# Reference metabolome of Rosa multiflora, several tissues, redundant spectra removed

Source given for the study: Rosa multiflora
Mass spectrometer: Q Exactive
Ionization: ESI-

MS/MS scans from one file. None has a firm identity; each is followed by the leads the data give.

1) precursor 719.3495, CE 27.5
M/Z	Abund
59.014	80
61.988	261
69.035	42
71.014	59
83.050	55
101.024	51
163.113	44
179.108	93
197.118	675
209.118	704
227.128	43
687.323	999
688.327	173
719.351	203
Best ion formula, uncertain: C34H55O16-. Confidence 0.59.
Peaks:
  59.014 C2H3O2-
  69.035 C4H5O-
  71.014 C3H3O2-
  83.050 C5H7O-
  101.024 C4H5O3-
  163.113 C11H15O-
  179.108 C11H15O2-
  197.118 C11H17O3-
  209.118 C12H17O3-
  227.128 C12H19O4-
  687.323 C33H51O15- (CH4O lost)
  719.351 precursor

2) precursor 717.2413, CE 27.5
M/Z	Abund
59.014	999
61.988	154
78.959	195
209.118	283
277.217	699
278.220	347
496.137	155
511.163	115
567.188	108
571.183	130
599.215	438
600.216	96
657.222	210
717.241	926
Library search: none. No formula scored well. Losses from the precursor: C2H4O2 to 657.222, C6H10O4 to 571.183. By mass alone: 59.014 C2H3O2-.

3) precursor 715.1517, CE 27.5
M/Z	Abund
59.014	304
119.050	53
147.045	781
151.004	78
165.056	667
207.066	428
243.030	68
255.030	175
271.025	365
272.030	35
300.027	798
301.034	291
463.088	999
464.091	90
Ion C33H31O18-, likely [M-H]- of C33H32O18; structure open. Class: Flavonoids. Confidence 0.80.
Peaks:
  59.014 C2H3O2-
  119.050 C8H7O-
  147.045 C9H7O2-
  165.056 C9H9O3-
  207.066 C11H11O4-
  243.030 C13H7O5-
  300.027 C15H8O7-•
  463.088 C21H19O12-

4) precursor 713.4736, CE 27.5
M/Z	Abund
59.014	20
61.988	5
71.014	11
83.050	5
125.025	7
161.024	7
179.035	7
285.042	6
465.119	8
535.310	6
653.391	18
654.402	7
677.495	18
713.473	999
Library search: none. No formula scored well. Losses from the precursor: C3H9N to 654.402. By mass alone: 125.025 C6H5O3-, 83.050 C5H7O-, 71.014 C3H3O2-, 59.014 C2H3O2-.

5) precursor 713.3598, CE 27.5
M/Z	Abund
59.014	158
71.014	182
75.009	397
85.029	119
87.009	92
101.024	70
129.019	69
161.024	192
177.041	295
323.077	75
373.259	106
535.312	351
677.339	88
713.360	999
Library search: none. No formula scored well. Losses from the precursor: 2 H2O to 677.339. By mass alone: 101.024 C4H5O3-, 87.009 C3H3O3-, 85.029 C4H5O2-, 75.009 C2H3O3-, 71.014 C3H3O2-, 59.014 C2H3O2-.

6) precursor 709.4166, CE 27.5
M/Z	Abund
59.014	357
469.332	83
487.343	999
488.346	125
[M+CH3COO]- of C36H58O10; a weak lead is Rosamultin, CC1CCC2(C(=O)OC3OC(CO)C(O)C(O)C3O)CCC3(C)C(=CCC4C5(C)CC(O)C(O)C(C)(C)C5CCC43C)C2C1(C)O or something close to it. Class: Prenol lipids. Confidence 0.66.
Peaks:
  59.014 C2H3O2-
  469.332 C30H45O4-
  487.343 C30H47O5-
Candidates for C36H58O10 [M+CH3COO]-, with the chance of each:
  Pedunculoside, CC1CCC2(C(=O)OC3OC(CO)C(O)C(O)C3O)CCC3(C)C(=CCC4C5(C)CCC(O)C(C)(CO)C5CCC43C)C2C1(C)O: 0.19
  Arjunglucoside II, CC1(C)CCC2(C(=O)OC3OC(CO)C(O)C(O)C3O)CCC3(C)C(=CCC4C5(C)CC(O)C(O)C(C)(CO)C5CCC43C)C2C1: 0.17
  Rosamultin, CC1CCC2(C(=O)OC3OC(CO)C(O)C(O)C3O)CCC3(C)C(=CCC4C5(C)CC(O)C(O)C(C)(C)C5CCC43C)C2C1(C)O: 0.09
  CC1(C)CCC2(C(=O)OC3OC(CO)C(O)C(O)C3O)CCC3(C)C(=CCC4C5(C)CC(O)C(O)C(C)(C)C5CCC43C)C2C1O: 0.06
  CC1(C)CCC2(C(=O)OC3OC(CO)C(O)C(O)C3O)CCC3(C)C(=CCC4C5(C)CCC(O)C(C)(CO)C5CCC43C)C2C1O: 0.03
  none of these: 0.46

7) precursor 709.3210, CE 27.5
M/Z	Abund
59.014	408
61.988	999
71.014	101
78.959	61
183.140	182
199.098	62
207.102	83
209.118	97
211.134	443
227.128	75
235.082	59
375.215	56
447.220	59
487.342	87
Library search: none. No formula scored well. By mass alone: 71.014 C3H3O2-, 59.014 C2H3O2-.

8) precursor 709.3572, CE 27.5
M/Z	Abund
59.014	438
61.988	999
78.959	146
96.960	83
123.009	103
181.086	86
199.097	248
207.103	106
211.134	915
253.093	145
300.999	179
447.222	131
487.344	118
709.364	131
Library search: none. No formula scored well. By mass alone: 59.014 C2H3O2-.

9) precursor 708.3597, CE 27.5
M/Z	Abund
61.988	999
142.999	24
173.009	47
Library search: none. Formula candidates: C36H54NO13- (score 0.69, explains 100%); C29H59NO16P- (score 0.24, explains 100%).

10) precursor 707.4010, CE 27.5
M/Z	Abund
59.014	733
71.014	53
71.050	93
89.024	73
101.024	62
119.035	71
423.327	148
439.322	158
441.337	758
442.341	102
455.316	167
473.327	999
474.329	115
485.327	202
Best ion formula, uncertain: C38H59O12-. Confidence 0.63.
Peaks:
  59.014 C2H3O2-
  71.014 C3H3O2-
  71.050 C4H7O-
  89.024 C3H5O3-
  101.024 C4H5O3-
  119.035 C4H7O4-
  423.327 C29H43O2-
  439.322 C29H43O3-
  441.337 C29H45O3-
  473.327 C29H45O5-
  485.327 C30H45O5-

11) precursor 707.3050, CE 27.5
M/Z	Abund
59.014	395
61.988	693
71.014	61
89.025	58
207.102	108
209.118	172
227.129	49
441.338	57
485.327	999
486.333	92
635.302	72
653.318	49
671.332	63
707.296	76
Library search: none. No formula scored well. By mass alone: 89.025 C3H5O3-, 71.014 C3H3O2-, 59.014 C2H3O2-.

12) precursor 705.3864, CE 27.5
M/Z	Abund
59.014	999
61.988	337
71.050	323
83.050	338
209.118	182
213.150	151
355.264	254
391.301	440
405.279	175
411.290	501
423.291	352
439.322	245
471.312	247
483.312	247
Best ion formula, uncertain: C38H57O12-. Confidence 0.78.
Peaks:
  59.014 C2H3O2-
  71.050 C4H7O-
  83.050 C5H7O-
  209.118 C12H17O3-
  213.150 C12H21O3-
  355.264 C24H35O2-
  391.301 C28H39O-
  405.279 C28H37O2-
  411.290 C27H39O3-
  423.291 C28H39O3-
  439.322 C29H43O3-
  471.312 C29H43O5-
  483.312 C30H43O5-

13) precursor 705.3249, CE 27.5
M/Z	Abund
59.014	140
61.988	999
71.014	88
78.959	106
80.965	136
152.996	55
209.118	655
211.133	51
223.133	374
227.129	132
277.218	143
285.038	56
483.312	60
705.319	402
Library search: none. No formula scored well. By mass alone: 71.014 C3H3O2-, 59.014 C2H3O2-.

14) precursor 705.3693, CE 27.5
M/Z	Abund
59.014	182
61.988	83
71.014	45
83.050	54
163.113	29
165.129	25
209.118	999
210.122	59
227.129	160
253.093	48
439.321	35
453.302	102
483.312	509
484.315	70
Best ion formula, uncertain: C34H57O15-. Confidence 0.51.
Peaks:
  59.014 C2H3O2-
  71.014 C3H3O2-
  83.050 C5H7O-
  209.118 C12H17O3-
  227.129 C12H19O4-
  253.093 C9H17O8-

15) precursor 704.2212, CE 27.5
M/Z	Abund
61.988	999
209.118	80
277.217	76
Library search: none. Formula candidates: C33H38NO16- (score 0.40, explains 95%).

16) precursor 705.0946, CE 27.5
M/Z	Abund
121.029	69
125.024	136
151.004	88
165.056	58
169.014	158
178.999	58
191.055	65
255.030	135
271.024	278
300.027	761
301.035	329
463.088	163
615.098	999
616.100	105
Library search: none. No formula scored well. By mass alone: 125.024 C6H5O3-, 121.029 C7H5O2-.

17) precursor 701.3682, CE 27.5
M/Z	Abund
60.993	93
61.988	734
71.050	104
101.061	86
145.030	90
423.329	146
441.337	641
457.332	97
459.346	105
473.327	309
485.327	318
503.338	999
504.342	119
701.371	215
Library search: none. Formula candidates: C41H48F3N4O3- (score 0.48, explains 97%). By mass alone: 101.061 C5H9O2-, 71.050 C4H7O-.

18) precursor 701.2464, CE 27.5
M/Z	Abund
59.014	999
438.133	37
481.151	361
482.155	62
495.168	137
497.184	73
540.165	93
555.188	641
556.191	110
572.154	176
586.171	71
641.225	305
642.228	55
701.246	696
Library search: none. Formula candidates: C34H39F2N4O8S- (score 0.81, explains 100%). The first would be C34H40F2N4O8S as [M-H]-. Under C34H39F2N4O8S-: fragment formulas: 641.225 C32H35F2N4O6S-, 572.154 C32H27FNO6S-, 59.014 C2H3O2-. Losses from the precursor: C2H4O2 to 641.225, C6H10O4 to 555.188.

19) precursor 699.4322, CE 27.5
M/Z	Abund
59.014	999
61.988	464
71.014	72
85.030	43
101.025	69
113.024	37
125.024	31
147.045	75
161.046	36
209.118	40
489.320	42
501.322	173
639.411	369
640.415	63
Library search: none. No formula scored well. Losses from the precursor: C2H4O2 to 639.411. By mass alone: 101.025 C4H5O3-, 71.014 C3H3O2-, 59.014 C2H3O2-.

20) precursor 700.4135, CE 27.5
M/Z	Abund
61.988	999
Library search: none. Formula candidates: C32H62NO15- (score 0.72, explains 93%); C43H59NO5P- (score 0.13, explains 93%).

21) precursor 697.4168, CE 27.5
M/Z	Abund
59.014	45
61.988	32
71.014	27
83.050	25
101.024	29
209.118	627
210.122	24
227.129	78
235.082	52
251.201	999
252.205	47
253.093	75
Best ion formula, uncertain: C37H61O12-. Confidence 0.51.
Peaks:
  59.014 C2H3O2-
  209.118 C12H17O3-
  227.129 C12H19O4-
  235.082 C9H15O7-
  251.201 C16H27O2-
  253.093 C9H17O8-

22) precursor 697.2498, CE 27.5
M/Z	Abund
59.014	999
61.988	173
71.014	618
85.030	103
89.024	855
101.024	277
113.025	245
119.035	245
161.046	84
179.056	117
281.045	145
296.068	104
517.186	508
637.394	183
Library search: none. No formula scored well. Losses from the precursor: C6H12O6 to 517.186. By mass alone: 119.035 C4H7O4-, 113.025 C5H5O3-, 101.024 C4H5O3-, 89.024 C3H5O3-, 85.030 C4H5O2-, 71.014 C3H3O2-, 59.014 C2H3O2-. Commonly read as 113.025 (hexuronic acid or hexose fragment), 89.024 (lactate), though other structures fit.

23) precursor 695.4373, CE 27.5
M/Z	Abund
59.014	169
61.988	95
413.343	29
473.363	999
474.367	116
Ion C38H63O11-, likely [M+CH3COO]- of C36H60O9; structure open. Class: Prenol lipids. Confidence 0.71.
Peaks:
  59.014 C2H3O2-
  473.363 C30H49O4-

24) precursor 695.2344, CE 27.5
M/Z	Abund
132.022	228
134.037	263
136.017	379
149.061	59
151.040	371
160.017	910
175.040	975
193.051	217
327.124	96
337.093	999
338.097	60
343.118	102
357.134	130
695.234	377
[M-H]- of C36H40O14; a weak lead is Pinoresinol-4'-o-[6'-o-(e)-feruloyl]-beta-glucopyranoside, COc1cc(C=CC(=O)OCC2OC(Oc3ccc(C4OCC5C(c6ccc(O)c(OC)c6)OCC45)cc3OC)C(O)C(O)C2O)ccc1O or something close to it. Class: Lignan glycosides. Confidence 0.52.
Peaks:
  134.037 C8H6O2-•
  136.017 C7H4O3-•
  149.061 C9H9O2-
  151.040 C8H7O3-
  175.040 C10H7O3-
  193.051 C10H9O4-
  327.124 C19H19O5-
  337.093 C16H17O8-
  343.118 C19H19O6-
  357.134 C20H21O6-
  695.234 precursor
Candidates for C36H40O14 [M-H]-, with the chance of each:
  COc1cc(C=CC(=O)OC2C(Oc3ccc(C4OCC5C(c6ccc(O)c(OC)c6)OCC45)cc3OC)OC(CO)C(O)C2O)ccc1O (in silico): 0.06
  COc1cc(C=CC(=O)OC2C(O)C(CO)OC(Oc3ccc(C4OCC5C(c6ccc(O)c(OC)c6)OCC45)cc3OC)C2O)ccc1O (in silico): 0.04
  Pinoresinol-4'-o-[6'-o-(e)-feruloyl]-beta-glucopyranoside, COc1cc(C=CC(=O)OCC2OC(Oc3ccc(C4OCC5C(c6ccc(O)c(OC)c6)OCC45)cc3OC)C(O)C(O)C2O)ccc1O: 0.03
  none of these: 0.87

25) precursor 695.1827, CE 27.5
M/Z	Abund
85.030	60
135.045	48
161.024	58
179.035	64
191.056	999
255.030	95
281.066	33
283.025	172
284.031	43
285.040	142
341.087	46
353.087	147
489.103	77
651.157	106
Ion C31H35O18-, likely [M-H]- of C31H36O18; structure open. Confidence 0.72.
Peaks:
  85.030 C4H5O2-
  135.045 C8H7O2-
  161.024 C9H5O3-
  179.035 C9H7O4-
  191.056 C7H11O6-
  285.040 C15H9O6-
  353.087 C16H17O9-
  651.157 C29H31O17- (C2H4O lost)

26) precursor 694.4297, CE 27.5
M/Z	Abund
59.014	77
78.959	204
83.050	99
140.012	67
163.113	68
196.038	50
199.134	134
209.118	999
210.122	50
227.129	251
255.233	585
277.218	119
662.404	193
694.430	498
Tentatively the lipid PE 29:1;O3 (C34H66NO11P, [M-H]-). Confidence 0.71.
Peaks:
  59.014 C2H3O2-
  78.959 O3P-
  83.050 C5H7O-
  140.012 C2H7NO4P-
  163.113 C11H15O-
  196.038 C5H11NO5P-
  199.134 C11H19O3-
  209.118 C12H17O3-
  227.129 C12H19O4-
  255.233 C16H31O2-
  277.218 C18H29O2-
  662.404 C33H61NO10P- (CH4O lost)
  694.430 precursor

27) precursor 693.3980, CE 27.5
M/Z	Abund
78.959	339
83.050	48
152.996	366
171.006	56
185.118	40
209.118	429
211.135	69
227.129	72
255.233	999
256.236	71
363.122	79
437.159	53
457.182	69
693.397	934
Best ion formula, uncertain: C34H62O12P-.
Peaks:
  78.959 O3P-
  83.050 C5H7O-
  152.996 C3H6O5P-
  171.006 C3H8O6P-
  185.118 C10H17O3-
  209.118 C12H17O3-
  211.135 C12H19O3-
  227.129 C12H19O4-
  255.233 C16H31O2-
  363.122 C15H24O8P-
  437.159 C18H30O10P-
  693.397 precursor

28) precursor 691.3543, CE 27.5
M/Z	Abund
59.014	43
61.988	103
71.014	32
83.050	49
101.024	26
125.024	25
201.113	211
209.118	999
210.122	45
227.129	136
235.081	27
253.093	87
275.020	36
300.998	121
Best ion formula, uncertain: C33H55O15-. Confidence 0.51.
Peaks:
  59.014 C2H3O2-
  83.050 C5H7O-
  201.113 C10H17O4-
  209.118 C12H17O3-
  227.129 C12H19O4-
  253.093 C9H17O8-

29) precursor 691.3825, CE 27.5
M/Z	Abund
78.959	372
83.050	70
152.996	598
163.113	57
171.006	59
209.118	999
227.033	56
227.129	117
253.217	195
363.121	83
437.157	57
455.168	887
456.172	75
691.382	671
Best ion formula, uncertain: C34H60O12P-.
Peaks:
  78.959 O3P-
  83.050 C5H7O-
  152.996 C3H6O5P-
  163.113 C11H15O-
  171.006 C3H8O6P-
  209.118 C12H17O3-
  227.033 C6H12O7P-
  227.129 C12H19O4-
  253.217 C16H29O2-
  455.168 C18H32O11P-
  691.382 precursor
